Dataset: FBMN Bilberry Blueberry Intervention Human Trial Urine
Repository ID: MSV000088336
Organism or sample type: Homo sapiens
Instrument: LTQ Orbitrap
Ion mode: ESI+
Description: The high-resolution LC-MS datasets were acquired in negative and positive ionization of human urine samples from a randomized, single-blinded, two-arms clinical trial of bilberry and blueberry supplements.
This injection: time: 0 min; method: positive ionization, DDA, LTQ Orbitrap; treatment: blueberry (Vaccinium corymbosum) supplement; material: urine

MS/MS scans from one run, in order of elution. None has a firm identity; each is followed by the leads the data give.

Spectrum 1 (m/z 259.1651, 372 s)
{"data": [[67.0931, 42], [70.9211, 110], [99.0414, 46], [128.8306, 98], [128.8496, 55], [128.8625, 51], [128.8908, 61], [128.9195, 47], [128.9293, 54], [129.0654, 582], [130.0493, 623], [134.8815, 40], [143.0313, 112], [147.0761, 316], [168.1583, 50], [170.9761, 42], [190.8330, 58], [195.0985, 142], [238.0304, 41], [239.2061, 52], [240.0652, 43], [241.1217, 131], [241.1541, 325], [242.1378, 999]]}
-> Losses from the precursor: NH3 to 242.1378, H2O to 241.1541.

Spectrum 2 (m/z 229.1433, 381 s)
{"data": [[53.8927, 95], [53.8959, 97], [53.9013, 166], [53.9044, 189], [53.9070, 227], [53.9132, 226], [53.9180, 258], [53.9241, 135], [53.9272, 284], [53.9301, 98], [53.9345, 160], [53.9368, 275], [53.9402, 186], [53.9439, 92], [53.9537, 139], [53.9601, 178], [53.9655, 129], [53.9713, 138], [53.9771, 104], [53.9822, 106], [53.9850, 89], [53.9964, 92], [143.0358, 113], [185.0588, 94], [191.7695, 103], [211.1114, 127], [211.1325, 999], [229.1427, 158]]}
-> The ion is C12H21O4+. Some main peaks are unassigned, so the spectrum may be mixed.

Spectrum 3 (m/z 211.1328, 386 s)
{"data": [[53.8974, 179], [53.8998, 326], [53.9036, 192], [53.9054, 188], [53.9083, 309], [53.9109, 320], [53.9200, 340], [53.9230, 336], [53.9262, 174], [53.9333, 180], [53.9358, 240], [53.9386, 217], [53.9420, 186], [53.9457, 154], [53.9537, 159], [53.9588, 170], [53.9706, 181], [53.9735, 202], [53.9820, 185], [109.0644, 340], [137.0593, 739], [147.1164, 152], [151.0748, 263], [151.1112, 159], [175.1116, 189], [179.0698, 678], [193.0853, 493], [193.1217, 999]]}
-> Ion C12H19O3+, likely [M+H]+ of C12H18O3; structure open. Some main peaks are unassigned, so the spectrum may be mixed.

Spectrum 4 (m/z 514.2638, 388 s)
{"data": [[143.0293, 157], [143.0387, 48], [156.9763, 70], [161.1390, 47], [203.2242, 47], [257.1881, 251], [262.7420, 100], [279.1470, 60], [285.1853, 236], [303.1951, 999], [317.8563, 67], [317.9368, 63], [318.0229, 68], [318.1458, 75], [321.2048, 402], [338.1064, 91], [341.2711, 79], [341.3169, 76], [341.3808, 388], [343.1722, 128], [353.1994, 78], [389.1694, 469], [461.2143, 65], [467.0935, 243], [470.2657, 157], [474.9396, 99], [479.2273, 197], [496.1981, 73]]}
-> Ion C25H40NO10+, likely [M+NH4]+ of C25H36O10; structure open.

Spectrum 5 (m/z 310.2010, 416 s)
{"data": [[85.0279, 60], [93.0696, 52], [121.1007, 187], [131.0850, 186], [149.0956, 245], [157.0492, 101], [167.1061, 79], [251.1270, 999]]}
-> Ion formula probably C17H28NO4+. Likely class: Fatty Acyls.
Assigned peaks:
- m/z 85.0279 C4H5O2+
- m/z 93.0696 C7H9+
- m/z 121.1007 C9H13+
- m/z 131.0850 C10H11+
- m/z 149.0956 C10H13O+
- m/z 157.0492 C7H9O4+
- m/z 167.1061 C10H15O2+
- m/z 251.1270 C14H19O4+ (C3H9N lost)

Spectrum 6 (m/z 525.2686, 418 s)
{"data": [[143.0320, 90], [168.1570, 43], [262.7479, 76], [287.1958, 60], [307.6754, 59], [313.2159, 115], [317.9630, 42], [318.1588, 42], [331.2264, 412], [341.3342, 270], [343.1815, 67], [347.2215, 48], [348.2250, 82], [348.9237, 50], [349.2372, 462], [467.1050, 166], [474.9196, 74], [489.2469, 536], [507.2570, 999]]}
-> Ion formula probably C27H41O10+. A better scan would help confirm this.
Ranked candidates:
- CC12CC(=O)C3C(CCC4CC(O)CCC43C)C1CCC2C(=O)COC1OC(C(=O)O)C(O)C(O)C1O as [M+H]+ 0.11
- Cortolone-3-glucuronide, CC12CC(OC3OC(C(=O)O)C(O)C(O)C3O)CCC1CCC1C2C(=O)CC2(C)C1CCC2(O)C(O)CO as [M+H-H2O]+ 0.06
- something else 0.83
Assigned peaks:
- m/z 313.2159 C21H29O2+
- m/z 331.2264 C21H31O3+
- m/z 347.2215 C21H31O4+
- m/z 349.2372 C21H33O4+
- m/z 489.2469 C27H37O8+ (2 H2O lost)
- m/z 507.2570 C27H39O9+ (H2O lost)

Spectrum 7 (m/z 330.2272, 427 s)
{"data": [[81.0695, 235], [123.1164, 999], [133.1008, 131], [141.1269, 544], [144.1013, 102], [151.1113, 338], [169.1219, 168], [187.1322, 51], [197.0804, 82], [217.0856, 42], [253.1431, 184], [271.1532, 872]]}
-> Ion C17H32NO5+, likely [M+H]+ of C17H31NO5; structure open.
Assigned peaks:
- m/z 81.0695 C6H9+
- m/z 123.1164 C9H15+
- m/z 133.1008 C10H13+
- m/z 141.1269 C9H17O+
- m/z 144.1013 C7H14NO2+
- m/z 151.1113 C10H15O+
- m/z 169.1219 C10H17O2+
- m/z 187.1322 C10H19O3+
- m/z 253.1431 C14H21O4+ (C3H11NO lost)
- m/z 271.1532 C14H23O5+ (C3H9N lost)

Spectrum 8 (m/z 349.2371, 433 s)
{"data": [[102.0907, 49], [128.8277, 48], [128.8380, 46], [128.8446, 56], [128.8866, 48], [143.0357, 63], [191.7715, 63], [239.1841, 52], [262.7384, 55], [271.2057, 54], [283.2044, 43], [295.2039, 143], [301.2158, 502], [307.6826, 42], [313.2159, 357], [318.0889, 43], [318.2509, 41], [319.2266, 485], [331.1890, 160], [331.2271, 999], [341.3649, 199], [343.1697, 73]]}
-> Ion C21H33O4+, likely [M+H]+ of C21H32O4; structure open.
Ranked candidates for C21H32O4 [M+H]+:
- Alfadolone, CC12CC(=O)C3C(CCC4CC(O)CCC43C)C1CCC2C(=O)CO 0.32
- CC(=O)C1(O)CCC2C3CCC4CC(O)CCC4(C)C3C(=O)CC21C 0.21
- 5beta-dihydrocorticosterone, CC12CC(O)C3C(CCC4CC(=O)CCC43C)C1CCC2C(=O)CO 0.09
- something else 0.38
Assigned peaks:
- m/z 271.2057 C19H27O+ (C2H6O3 lost)
- m/z 283.2044 C20H27O+ (CH6O3 lost)
- m/z 295.2039 C21H27O+ (3 H2O lost)
- m/z 301.2158 C20H29O2+ (CH4O2 lost)
- m/z 313.2159 C21H29O2+ (2 H2O lost)
- m/z 319.2266 C20H31O3+ (CH2O lost)
- m/z 331.2271 C21H31O3+ (H2O lost)

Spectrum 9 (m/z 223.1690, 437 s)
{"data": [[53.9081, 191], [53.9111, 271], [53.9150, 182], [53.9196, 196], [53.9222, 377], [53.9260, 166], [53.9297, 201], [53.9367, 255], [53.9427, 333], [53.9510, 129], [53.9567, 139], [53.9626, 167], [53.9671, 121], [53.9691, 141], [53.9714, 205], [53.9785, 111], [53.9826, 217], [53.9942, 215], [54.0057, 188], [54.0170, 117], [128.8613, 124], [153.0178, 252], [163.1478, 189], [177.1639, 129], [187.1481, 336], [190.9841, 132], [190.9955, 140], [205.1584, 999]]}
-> The ion is C14H23O2+. Some main peaks are unassigned, so the spectrum may be mixed.

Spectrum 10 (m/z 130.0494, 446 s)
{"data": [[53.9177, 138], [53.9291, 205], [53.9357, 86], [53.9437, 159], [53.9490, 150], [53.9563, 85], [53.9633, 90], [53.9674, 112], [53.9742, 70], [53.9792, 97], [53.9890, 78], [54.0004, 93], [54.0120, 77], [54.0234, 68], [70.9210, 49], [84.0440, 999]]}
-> Ion C5H8NO3+, likely [M+H]+ of C5H7NO3; structure open.
Ranked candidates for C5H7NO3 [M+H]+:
- Pyroglutamic acid, O=C1CCC(C(=O)O)N1 0.13
- 4-hydroxy-2,3-dihydro-1H-pyrrole-2-carboxylic acid, O=C(O)C1CC(O)=CN1 0.11
- 3,4-dihydro-2H-1,4-oxazine-3-carboxylic acid, O=C(O)C1COC=CN1 0.10
- something else 0.66
Assigned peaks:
- m/z 84.0440 C4H6NO+ (CH2O2 lost)

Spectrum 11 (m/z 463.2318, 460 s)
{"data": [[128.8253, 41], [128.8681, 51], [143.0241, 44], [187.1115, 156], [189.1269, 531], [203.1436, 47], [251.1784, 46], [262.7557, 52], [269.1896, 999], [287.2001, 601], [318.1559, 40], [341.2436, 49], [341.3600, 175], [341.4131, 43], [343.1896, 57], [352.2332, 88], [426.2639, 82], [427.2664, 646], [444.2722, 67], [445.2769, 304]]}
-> Ion C25H35O8+, likely [M+H]+ of C25H34O8; structure open. A better scan would help confirm this.
Ranked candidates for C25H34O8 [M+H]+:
- CC12CCC3C(CC=C4C=C(OC5OC(C(=O)O)C(O)C(O)C5O)CCC43C)C1CCC2=O 0.24
- 6-dehydrotestosterone 17-glucosiduronic acid, CC12CCC(=O)C=C1C=CC1C2CCC2(C)C(OC3OC(C(=O)O)C(O)C(O)C3O)CCC12 0.05
- something else 0.71
Assigned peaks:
- m/z 187.1115 C13H15O+
- m/z 189.1269 C13H17O+
- m/z 251.1784 C19H23+
- m/z 269.1896 C19H25O+
- m/z 287.2001 C19H27O2+
- m/z 343.1896 C21H27O4+

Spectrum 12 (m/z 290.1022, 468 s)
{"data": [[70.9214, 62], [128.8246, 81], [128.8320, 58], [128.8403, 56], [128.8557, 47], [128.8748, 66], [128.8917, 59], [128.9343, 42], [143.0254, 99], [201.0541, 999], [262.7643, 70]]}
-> Ion formula probably C15H16NO5+. A better scan would help confirm this.
Assigned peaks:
- m/z 201.0541 C12H9O3+ (C3H7NO2 lost)

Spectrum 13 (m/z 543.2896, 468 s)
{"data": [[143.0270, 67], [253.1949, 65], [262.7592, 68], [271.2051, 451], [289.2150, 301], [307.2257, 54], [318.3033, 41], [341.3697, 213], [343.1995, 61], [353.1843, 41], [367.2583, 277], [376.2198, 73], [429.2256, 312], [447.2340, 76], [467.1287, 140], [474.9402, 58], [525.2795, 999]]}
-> Losses from the precursor: H2O to 525.2795, C6H8O6 to 367.2583.

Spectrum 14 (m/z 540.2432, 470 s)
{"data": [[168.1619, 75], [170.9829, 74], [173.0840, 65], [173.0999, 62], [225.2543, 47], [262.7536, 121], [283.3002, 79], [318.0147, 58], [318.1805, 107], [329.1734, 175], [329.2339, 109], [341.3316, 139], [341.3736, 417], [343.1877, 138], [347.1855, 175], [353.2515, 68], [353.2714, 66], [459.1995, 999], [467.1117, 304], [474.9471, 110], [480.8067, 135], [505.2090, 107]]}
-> Ion formula probably C26H38NO11+. A better scan would help confirm this.

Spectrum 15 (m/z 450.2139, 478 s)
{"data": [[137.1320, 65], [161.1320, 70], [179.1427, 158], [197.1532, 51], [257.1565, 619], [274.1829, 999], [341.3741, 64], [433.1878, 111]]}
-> Losses from the precursor: NH3 to 433.1878. Formula candidates: C20H36NO8S+ (score 0.11, explains 74%).

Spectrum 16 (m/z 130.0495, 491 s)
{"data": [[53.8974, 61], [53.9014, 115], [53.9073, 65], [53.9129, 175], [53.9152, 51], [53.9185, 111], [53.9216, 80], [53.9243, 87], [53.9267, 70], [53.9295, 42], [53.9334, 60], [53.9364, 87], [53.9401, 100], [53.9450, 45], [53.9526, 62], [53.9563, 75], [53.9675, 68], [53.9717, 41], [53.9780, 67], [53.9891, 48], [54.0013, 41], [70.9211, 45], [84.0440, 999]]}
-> Ion C5H8NO3+, likely [M+H]+ of C5H7NO3; structure open.
Ranked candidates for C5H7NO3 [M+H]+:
- Pyroglutamic acid, O=C1CCC(C(=O)O)N1 0.11
- 4-hydroxy-2,3-dihydro-1H-pyrrole-2-carboxylic acid, O=C(O)C1CC(O)=CN1 0.11
- something else 0.78
Assigned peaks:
- m/z 84.0440 C4H6NO+ (CH2O2 lost)

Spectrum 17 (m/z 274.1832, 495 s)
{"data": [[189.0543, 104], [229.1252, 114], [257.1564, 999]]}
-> Ion formula probably C14H28NO2S+. A better scan would help confirm this.
Assigned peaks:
- m/z 229.1252 C12H21O2S+ (C2H7N lost)
- m/z 257.1564 C14H25O2S+ (NH3 lost)

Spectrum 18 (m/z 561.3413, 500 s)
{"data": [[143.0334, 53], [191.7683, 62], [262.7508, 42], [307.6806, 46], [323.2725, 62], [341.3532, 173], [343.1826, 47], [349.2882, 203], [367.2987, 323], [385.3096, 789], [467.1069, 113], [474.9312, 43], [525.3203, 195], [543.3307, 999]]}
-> Ion formula probably C32H49O8+.
Assigned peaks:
- m/z 323.2725 C24H35+
- m/z 349.2882 C26H37+
- m/z 367.2987 C26H39O+
- m/z 385.3096 C26H41O2+
- m/z 525.3203 C32H45O6+ (2 H2O lost)
- m/z 543.3307 C32H47O7+ (H2O lost)

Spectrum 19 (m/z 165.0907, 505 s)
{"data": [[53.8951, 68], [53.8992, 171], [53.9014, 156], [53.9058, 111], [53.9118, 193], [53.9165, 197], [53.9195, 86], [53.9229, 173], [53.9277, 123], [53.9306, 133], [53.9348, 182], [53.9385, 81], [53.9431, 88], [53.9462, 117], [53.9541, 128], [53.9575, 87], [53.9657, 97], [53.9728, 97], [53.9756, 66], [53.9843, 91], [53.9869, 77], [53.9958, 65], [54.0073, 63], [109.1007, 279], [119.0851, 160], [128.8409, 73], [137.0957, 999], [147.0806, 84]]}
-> The ion is C10H13O2+. Some main peaks are unassigned, so the spectrum may be mixed.
